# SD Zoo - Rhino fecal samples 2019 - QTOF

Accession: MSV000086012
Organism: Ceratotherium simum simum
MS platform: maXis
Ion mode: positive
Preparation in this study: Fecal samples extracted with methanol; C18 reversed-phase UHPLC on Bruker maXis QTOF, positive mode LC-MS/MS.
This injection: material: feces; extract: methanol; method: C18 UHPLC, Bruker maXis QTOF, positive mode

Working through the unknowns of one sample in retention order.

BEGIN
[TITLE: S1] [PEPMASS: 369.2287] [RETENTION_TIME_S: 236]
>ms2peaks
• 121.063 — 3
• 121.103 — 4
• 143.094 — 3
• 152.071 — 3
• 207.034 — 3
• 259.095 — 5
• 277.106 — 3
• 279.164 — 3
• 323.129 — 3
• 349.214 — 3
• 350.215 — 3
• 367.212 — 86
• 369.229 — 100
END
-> Best ion formula, uncertain: C18H34NaO6+. A better scan would help confirm this.

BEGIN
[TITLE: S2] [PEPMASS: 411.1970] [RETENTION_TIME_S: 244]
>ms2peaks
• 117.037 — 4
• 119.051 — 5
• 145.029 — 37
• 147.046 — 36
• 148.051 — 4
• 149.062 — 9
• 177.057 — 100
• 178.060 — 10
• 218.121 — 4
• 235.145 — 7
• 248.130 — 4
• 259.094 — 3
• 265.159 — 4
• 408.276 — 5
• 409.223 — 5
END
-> [M+H]+ of C23H26N2O5, probably COc1cc(C=CC(=O)NCCCCNC(=O)C=Cc2ccc(O)cc2)ccc1O. Likely class: Cinnamic acids and derivatives.
Structure candidates for C23H26N2O5 [M+H]+, most likely first: COc1cc(C=CC(=O)NCCCCNC(=O)C=Cc2ccc(O)cc2)ccc1O (70%); Coumaroyl feruloylputrescine, COc1cc(C=CC(=O)N(CCCCN)C(=O)C=Cc2ccc(O)cc2)ccc1O (4%); other (26%)
Fragment ions: 145.029 = C9H5O2+; 147.046 = C9H7O2+ coumaroyl acylium; 235.145 = C13H19N2O2+ (piece *NCCCCNC(=O)C=Cc1ccc(O)cc1)

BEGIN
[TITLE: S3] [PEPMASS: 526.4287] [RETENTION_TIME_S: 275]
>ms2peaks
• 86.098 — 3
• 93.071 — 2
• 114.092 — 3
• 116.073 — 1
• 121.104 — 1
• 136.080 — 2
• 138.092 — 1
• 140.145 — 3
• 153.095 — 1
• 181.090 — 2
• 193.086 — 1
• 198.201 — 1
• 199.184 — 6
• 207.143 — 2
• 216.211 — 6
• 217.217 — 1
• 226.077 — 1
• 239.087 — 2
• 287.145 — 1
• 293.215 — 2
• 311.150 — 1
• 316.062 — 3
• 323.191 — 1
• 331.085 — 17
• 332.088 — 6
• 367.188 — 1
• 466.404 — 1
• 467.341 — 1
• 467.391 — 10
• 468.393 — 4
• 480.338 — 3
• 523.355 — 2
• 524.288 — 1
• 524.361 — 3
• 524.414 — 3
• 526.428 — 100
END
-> Fragments with one fitting formula: 140.145 C9H18N+, 93.071 C7H9+, 86.098 C5H12N+. Commonly read as 86.098 (leucine or isoleucine immonium), though other structures fit.

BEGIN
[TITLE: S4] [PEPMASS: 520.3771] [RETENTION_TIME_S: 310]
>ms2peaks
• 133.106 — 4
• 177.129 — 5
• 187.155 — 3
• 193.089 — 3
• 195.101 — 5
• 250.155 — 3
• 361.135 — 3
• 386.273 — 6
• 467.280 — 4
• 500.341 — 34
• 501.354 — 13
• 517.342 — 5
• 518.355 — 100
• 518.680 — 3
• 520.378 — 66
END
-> Best ion formula, uncertain: C32H51NNaO3+. This ion alone may not settle the call. Much of the strong signal is not assigned to this ion.
